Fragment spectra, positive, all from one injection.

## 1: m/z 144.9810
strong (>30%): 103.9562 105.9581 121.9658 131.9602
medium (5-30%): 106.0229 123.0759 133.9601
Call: Reads as inorganic or metal-containing ion. Estimated probability 0.80. Eluted at 8.4 min.

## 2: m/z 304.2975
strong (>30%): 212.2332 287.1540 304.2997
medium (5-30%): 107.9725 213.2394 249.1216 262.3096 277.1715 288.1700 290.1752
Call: Composition C21H38N+; not identified further. This scan alone may not settle the call. Some main peaks are unassigned, so the spectrum may be mixed. Eluted at 8.5 min.

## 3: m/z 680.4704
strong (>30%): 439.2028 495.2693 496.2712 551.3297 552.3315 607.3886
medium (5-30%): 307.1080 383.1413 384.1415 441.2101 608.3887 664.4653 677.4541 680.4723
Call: Best ion formula, uncertain: C42H67NO4P+. Another ion of the same compound would help confirm this. Estimated probability 0.72. Eluted at 8.5 min.
Peaks: 307.1080 = C16H20O4P+; 383.1413 = C22H24O4P+; 384.1415 = C21H23NO4P+; 439.2028 = C26H32O4P+; 495.2693 = C30H40O4P+; 551.3297 = C34H48O4P+; 552.3315 = C33H47NO4P+; 607.3886 = C38H56O4P+; 608.3887 = C37H55NO4P+

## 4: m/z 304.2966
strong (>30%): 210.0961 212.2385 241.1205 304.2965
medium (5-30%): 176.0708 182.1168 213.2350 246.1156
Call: Composition C21H38N+; not identified further. This scan alone may not settle the call. Eluted at 8.5 min.

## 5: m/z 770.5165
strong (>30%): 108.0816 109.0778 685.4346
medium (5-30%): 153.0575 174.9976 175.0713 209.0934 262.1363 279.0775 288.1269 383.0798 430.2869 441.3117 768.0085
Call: Small ions: 109.0778 C6H9N2+, 108.0816 C7H10N+. No formula scored well. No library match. Eluted at 8.5 min.

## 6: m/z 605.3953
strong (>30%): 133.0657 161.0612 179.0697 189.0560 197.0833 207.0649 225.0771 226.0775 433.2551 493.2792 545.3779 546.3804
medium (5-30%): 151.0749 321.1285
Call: Ion C33H58NaO8+, likely [M+Na]+ of C33H58O8; structure open. Estimated probability 0.76. Eluted at 8.5 min.
Peaks: 133.0657 = C9H9O+; 161.0612 = C10H9O2+; 189.0560 = C11H9O3+; 197.0833 = C10H13O4+; 225.0771 = C11H13O5+; 433.2551 = C23H38NaO6+; 493.2792 = C25H42NaO8+; 545.3779 = C31H54NaO6+

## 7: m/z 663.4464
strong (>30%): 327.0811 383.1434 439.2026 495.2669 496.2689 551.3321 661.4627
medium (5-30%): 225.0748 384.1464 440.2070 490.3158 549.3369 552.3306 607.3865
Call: Best ion formula, uncertain: C42H64O4P+. This scan alone may not settle the call. Estimated probability 0.81. Eluted at 8.5 min.
Ranked candidates for C42H63O4P [M+H]+: Tris(2,4-di-tert-butylphenyl)phosphate, CC(C)(C)c1ccc(OP(=O)(Oc2ccc(C(C)(C)C)cc2C(C)(C)C)Oc2ccc(C(C)(C)C)cc2C(C)(C)C)c(C(C)(C)C)c1 (0.23); tris(2,6-ditert-butylphenyl) phosphate, CC(C)(C)c1cccc(C(C)(C)C)c1OP(=O)(Oc1c(C(C)(C)C)cccc1C(C)(C)C)Oc1c(C(C)(C)C)cccc1C(C)(C)C (0.04); something else (0.73)
Peaks: 383.1434 = C22H24O4P+; 439.2026 = C26H32O4P+; 495.2669 = C30H40O4P+; 551.3321 = C34H48O4P+; 607.3865 = C38H56O4P+

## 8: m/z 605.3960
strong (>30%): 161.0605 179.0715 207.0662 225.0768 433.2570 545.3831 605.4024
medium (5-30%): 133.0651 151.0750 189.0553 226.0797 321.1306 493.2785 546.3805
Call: Best ion formula, uncertain: C33H58NaO8+. Estimated probability 0.67. Eluted at 8.5 min.
Peaks: 133.0651 = C9H9O+; 161.0605 = C10H9O2+; 179.0715 = C10H11O3+; 189.0553 = C11H9O3+; 207.0662 = C11H11O4+; 225.0768 = C11H13O5+; 433.2570 = C23H38NaO6+; 493.2785 = C25H42NaO8+; 545.3831 = C31H54NaO6+; 605.4024 = precursor

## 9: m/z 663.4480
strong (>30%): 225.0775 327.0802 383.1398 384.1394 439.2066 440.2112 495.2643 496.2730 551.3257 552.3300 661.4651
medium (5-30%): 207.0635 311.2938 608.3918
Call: Best ion formula, uncertain: C42H64O4P+. Eluted at 8.5 min.

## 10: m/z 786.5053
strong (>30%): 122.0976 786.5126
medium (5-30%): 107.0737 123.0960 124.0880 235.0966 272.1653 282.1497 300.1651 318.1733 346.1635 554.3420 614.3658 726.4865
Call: Mass differences fit C2H4O2 to 726.4865. Small ions: 122.0976 C8H12N+. No formula scored well. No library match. Eluted at 8.6 min.

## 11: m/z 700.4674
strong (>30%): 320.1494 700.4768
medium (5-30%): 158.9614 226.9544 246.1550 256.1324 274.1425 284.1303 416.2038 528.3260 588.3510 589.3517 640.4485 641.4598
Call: Mass differences fit C2H4O2 to 640.4485. No formula scored well. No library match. Eluted at 8.6 min.

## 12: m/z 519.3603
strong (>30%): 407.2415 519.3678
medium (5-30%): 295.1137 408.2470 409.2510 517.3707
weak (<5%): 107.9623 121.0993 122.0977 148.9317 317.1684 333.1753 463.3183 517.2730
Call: Small ions: 122.0977 C8H12N+. Ranked ion formulas (unconfirmed): C26H51N2O8+ 0.11; C30H51N2O3S+ 0.08. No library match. Eluted at 8.7 min.

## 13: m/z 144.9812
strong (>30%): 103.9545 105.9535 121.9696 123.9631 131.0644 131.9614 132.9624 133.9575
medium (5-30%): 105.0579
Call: Reads as inorganic or metal-containing ion. Estimated probability 0.80. Eluted at 8.7 min.

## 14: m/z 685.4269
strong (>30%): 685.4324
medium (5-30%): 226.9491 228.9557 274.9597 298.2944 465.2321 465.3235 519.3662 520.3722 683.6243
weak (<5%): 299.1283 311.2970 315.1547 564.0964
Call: Best ion formula, uncertain: C42H63NaO4P+. Another ion of the same compound would help confirm this. Eluted at 8.7 min.

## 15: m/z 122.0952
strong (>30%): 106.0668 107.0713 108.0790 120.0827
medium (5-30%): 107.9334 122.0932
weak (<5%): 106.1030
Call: Composition C8H12N+; not identified further. This scan alone may not settle the call. Eluted at 8.7 min.

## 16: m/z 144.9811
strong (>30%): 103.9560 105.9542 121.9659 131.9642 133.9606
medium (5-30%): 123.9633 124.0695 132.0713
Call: Reads as inorganic or metal-containing ion. Estimated probability 0.80. Eluted at 8.7 min.

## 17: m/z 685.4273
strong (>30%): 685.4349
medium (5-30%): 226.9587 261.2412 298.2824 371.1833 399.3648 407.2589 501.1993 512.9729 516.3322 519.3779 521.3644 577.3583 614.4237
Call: Best ion formula, uncertain: C42H63NaO4P+. Another ion of the same compound would help confirm this. Eluted at 8.7 min.

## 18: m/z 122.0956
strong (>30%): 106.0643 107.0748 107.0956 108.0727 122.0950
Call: Tentatively N,N-Dimethylaniline, CN(C)c1ccccc1 (C8H11N, [M+H]+). Estimated probability 0.66. Eluted at 8.7 min.
Ranked candidates for C8H11N [M+H]+: N,N-Dimethylaniline, CN(C)c1ccccc1 (0.66); something else (0.34)
Peaks: 106.0643 = C7H8N+; 122.0950 = precursor

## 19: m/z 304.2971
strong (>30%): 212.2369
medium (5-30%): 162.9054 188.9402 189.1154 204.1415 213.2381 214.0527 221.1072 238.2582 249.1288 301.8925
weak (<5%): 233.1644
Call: Composition C21H38N+; not identified further. This scan alone may not settle the call. Eluted at 8.7 min.

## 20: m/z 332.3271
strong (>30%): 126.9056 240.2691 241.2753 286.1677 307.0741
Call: Tentatively Benzyl-dimethyl-tetradecylammonium, CCCCCCCCCCCCCC[N+](C)(C)Cc1ccccc1 or a related isomer (C23H42N, [M]+). This scan alone may not settle the call. Estimated probability 0.56. Eluted at 8.8 min.
Ranked candidates for C23H42N [M]+: Benzyl-dimethyl-tetradecylammonium, CCCCCCCCCCCCCC[N+](C)(C)Cc1ccccc1 (0.56); something else (0.44)
Peaks: 240.2691 = C16H34N+

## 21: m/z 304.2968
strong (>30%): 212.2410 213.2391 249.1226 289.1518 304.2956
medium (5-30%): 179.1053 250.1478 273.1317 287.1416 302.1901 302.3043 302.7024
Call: Best ion formula, uncertain: C21H38N+. This scan alone may not settle the call. Some main peaks are unassigned, so the spectrum may be mixed. Eluted at 8.8 min.

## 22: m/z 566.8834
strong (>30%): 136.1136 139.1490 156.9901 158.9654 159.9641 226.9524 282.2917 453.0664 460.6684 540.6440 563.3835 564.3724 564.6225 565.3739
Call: Small ions: 139.1490 C10H19+, 136.1136 C9H14N+. No formula scored well. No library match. Eluted at 8.9 min.

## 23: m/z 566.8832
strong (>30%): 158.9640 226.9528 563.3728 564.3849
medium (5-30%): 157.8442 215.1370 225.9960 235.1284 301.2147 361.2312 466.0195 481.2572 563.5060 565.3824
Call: No formula scored well. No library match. Eluted at 9.0 min.

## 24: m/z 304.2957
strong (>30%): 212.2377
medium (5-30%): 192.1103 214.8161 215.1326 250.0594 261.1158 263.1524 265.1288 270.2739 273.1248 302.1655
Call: Best ion formula, uncertain: C21H38N+. This scan alone may not settle the call. Eluted at 9.0 min.

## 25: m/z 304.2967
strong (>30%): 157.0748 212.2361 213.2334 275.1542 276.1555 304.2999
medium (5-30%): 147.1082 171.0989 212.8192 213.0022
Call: Composition C21H38N+; not identified further. This scan alone may not settle the call. Some main peaks are unassigned, so the spectrum may be mixed. Eluted at 9.0 min.

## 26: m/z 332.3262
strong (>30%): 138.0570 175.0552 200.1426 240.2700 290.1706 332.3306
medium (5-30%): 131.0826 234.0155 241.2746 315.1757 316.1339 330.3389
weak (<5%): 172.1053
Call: Best ion formula, uncertain: C23H42N+. This scan alone may not settle the call. Eluted at 9.1 min.

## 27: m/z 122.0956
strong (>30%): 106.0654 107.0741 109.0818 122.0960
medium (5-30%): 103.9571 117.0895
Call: Ion C8H12N+, likely [M+H]+ of C8H11N; structure open. Estimated probability 0.83. Eluted at 9.1 min.
Ranked candidates for C8H11N [M+H]+: N,N-Dimethylaniline, CN(C)c1ccccc1 (0.34); 5-Ethyl-2-methylpyridine, CCc1ccc(C)nc1 (0.03); 2-propan-2-ylpyridine, CC(C)c1ccccn1 (0.03); something else (0.60)
Peaks: 106.0654 = C7H8N+; 122.0960 = precursor

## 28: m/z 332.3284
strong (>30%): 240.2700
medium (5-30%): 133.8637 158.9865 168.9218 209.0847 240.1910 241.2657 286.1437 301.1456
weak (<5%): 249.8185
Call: Tentatively Benzyl-dimethyl-tetradecylammonium, CCCCCCCCCCCCCC[N+](C)(C)Cc1ccccc1 or a related isomer (C23H42N, [M]+). Eluted at 9.2 min.

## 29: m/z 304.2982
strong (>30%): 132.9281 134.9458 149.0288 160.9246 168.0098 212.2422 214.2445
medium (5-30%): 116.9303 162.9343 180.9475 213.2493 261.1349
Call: Composition C21H38N+; not identified further. This scan alone may not settle the call. Some main peaks are unassigned, so the spectrum may be mixed. Eluted at 9.2 min.

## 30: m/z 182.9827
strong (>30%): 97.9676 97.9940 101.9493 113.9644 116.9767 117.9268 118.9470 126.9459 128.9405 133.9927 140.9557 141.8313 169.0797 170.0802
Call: Reads as inorganic or metal-containing ion. This scan alone may not settle the call. Estimated probability 0.75. Eluted at 9.5 min.

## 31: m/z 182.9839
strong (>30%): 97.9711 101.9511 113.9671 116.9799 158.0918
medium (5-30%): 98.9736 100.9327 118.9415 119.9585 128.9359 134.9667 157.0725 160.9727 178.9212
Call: Reads as inorganic or metal-containing ion. This scan alone may not settle the call. Estimated probability 0.77. Eluted at 9.5 min.

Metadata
Acquired on: maXis
Method: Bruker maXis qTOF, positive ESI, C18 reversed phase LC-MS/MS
Run type: standard
Material: natural product library compound MLS001140964
Project: NIH Natural Products Library
Accession: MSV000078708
